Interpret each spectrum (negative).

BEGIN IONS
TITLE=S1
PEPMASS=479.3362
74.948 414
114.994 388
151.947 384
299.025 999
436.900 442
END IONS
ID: Ion formula C28H47O6-; adduct and structure open. This scan alone may not settle the call. Some main peaks are unassigned, so the spectrum may be mixed. The spectrum may be mixed. Elutes at 2.1 min. Energy setting: 35.

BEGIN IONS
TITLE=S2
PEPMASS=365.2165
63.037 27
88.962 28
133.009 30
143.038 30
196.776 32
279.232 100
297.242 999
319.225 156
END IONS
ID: Best ion formula, uncertain: C18H35O5S-. The selected precursor is its M+2 isotope peak. Confidence 0.61. The spectrum may be mixed. Elutes at 2.0 min. Energy setting: 35.

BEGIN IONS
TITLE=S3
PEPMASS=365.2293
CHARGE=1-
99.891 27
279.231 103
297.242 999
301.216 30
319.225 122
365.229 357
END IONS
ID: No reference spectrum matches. Ranked ion formulas (unconfirmed): C21H33O5-, score 0.48. Mass differences fit CH2O2 to 319.225. Elutes at 2.0 min. Energy setting: 35.

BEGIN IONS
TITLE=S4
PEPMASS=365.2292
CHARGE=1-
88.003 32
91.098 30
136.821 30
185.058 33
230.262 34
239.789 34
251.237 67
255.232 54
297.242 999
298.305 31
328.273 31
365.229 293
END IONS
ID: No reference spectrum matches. Formula: undetermined. Elutes at 2.1 min. Energy setting: 35.

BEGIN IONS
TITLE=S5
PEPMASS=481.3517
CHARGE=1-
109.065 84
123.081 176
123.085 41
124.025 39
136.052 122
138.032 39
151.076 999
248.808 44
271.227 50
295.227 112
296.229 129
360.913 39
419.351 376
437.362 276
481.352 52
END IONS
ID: Ion C28H49O6-, likely [M-H]- of C28H50O6; structure open. Confidence 0.72. Elutes at 2.2 min. Energy setting: 35.
Peak assignments: m/z 109.065 C7H9O-; m/z 123.081 C8H11O-; m/z 151.076 C9H11O2-; m/z 271.227 C16H31O3-; m/z 295.227 C18H31O3-; m/z 419.351 C27H47O3-; m/z 437.362 C27H49O4-; m/z 481.352 C28H49O6- precursor

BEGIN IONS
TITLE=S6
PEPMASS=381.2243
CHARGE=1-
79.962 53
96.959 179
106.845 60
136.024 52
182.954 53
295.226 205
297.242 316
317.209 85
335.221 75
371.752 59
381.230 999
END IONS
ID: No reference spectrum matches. Formula: undetermined. Mass differences fit CH2O2 to 335.221, CH2O2 + H2O to 317.209. Elutes at 2.0 min. Energy setting: 35.

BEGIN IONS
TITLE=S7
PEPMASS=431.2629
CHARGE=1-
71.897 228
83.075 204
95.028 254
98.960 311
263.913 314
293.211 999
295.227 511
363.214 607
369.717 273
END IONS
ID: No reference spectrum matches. Ranked ion formulas (unconfirmed): C22H39O8-, score 0.54. The first would be C22H40O8 as [M-H]-. Under C22H39O8-: main product ions: 363.214 C21H31O5-, 295.227 C18H31O3-, 293.211 C18H29O3-. Elutes at 2.0 min. Energy setting: 35.

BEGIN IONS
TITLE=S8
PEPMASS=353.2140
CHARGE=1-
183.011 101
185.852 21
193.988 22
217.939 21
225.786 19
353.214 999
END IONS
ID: Best ion formula, uncertain: C20H33O3S-. This scan alone may not settle the call. Confidence 0.69. Elutes at 2.0 min. Energy setting: 35.
Peak assignments: m/z 183.011 C8H7O3S-; m/z 353.214 C20H33O3S- precursor
Ranked candidates for C20H34O3S [M-H]-: 4-dodecan-4-yl-2,5-dimethylbenzenesulfonic acid, CCCCCCCCC(CCC)c1cc(C)c(S(=O)(=O)O)cc1C, p=0.05; 5-dodecan-5-yl-2,4-dimethylbenzenesulfonic acid, CCCCCCCC(CCCC)c1cc(S(=O)(=O)O)c(C)cc1C, p=0.04; 4-tetradecylbenzenesulfonic acid, CCCCCCCCCCCCCCc1ccc(S(=O)(=O)O)cc1, p=0.03; none of these, p=0.88

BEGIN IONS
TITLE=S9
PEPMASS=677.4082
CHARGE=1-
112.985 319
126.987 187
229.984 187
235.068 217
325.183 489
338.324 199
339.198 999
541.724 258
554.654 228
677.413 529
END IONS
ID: Ion formula C34H61O13-; adduct and structure open. Likely class: Fatty Acyls. This scan alone may not settle the call. Confidence 0.97. Elutes at 2.0 min. Energy setting: 35.
Peak assignments: m/z 126.987 CH3O7-; m/z 325.183 C14H29O8-; m/z 677.413 C34H61O13- precursor

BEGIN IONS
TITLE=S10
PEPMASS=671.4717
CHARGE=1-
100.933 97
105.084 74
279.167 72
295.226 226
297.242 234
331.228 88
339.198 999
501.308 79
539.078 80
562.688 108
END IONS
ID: Ion C37H67O10-, likely [M+HCOO]- of C36H66O8; structure open. Another ion of the same compound would help confirm this. Confidence 0.86. The spectrum may be mixed. Elutes at 2.1 min. Energy setting: 35.
Peak assignments: m/z 295.226 C18H31O3-; m/z 297.242 C18H33O3-; m/z 331.228 C21H31O3-; m/z 501.308 C26H45O9-

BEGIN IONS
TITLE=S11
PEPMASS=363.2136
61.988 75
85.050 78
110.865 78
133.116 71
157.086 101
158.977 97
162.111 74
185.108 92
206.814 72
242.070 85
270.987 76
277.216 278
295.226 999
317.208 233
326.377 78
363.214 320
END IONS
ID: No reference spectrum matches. Formula: undetermined. Mass differences fit CH2O2 to 317.208. Elutes at 2.0 min. Energy setting: 35.

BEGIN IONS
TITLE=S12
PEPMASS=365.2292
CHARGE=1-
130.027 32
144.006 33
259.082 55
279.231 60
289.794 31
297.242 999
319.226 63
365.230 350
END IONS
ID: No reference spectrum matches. Ranked ion formulas (unconfirmed): C21H33O5-, score 0.53. Under C21H33O5-: assigned ions: 319.226 C20H31O3-, 279.231 C18H31O2-. Elutes at 2.1 min. Energy setting: 35.

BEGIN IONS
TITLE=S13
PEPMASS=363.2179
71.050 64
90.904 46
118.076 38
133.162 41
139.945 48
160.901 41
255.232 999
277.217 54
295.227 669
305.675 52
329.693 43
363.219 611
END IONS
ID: Best ion formula, uncertain: C18H35O5S-. This scan alone may not settle the call. Confidence 0.70. Elutes at 2.1 min. Energy setting: 35.
Peak assignments: m/z 71.050 C4H7O-; m/z 255.232 C16H31O2-; m/z 277.217 C18H29O2-; m/z 295.227 C18H31O3-; m/z 363.219 C18H35O5S- precursor
Ranked candidates for C18H36O5S [M-H]-: 2-hexadecanoyloxyethanesulfonic acid, CCCCCCCCCCCCCCCC(=O)OCCS(=O)(=O)O, p=0.22; 1-hydroxyethylsulfonyl hexadecanoate, CCCCCCCCCCCCCCCC(=O)OS(=O)(=O)C(C)O, p=0.04; none of these, p=0.74

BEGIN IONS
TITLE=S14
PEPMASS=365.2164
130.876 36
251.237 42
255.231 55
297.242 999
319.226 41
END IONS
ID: Best ion formula, uncertain: C18H35O5S-. The selected precursor is its M+2 isotope peak. Confidence 0.53. The spectrum may be mixed. Elutes at 2.1 min. Energy setting: 35.

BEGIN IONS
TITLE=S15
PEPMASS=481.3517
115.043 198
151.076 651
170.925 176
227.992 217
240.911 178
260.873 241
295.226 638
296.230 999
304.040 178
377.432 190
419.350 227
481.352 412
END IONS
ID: Ion formula C28H49O6-; adduct and structure open. This scan alone may not settle the call. Some main peaks are unassigned, so the spectrum may be mixed. The spectrum may be mixed. Elutes at 2.1 min. Energy setting: 35.

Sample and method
Sample origin: Homo sapiens
Acquired on: Obitrap ID-X Tribrid
Study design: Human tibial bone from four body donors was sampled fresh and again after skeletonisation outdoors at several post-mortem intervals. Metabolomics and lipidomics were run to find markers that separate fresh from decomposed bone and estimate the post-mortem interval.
Method: HILIC, negative ESI, metabolomics
Clinical group: deceased body donor
Decomposition stage: Fresh
Time: 2-10 days (fresh, pre-placement)
Material: tibial bone
Title: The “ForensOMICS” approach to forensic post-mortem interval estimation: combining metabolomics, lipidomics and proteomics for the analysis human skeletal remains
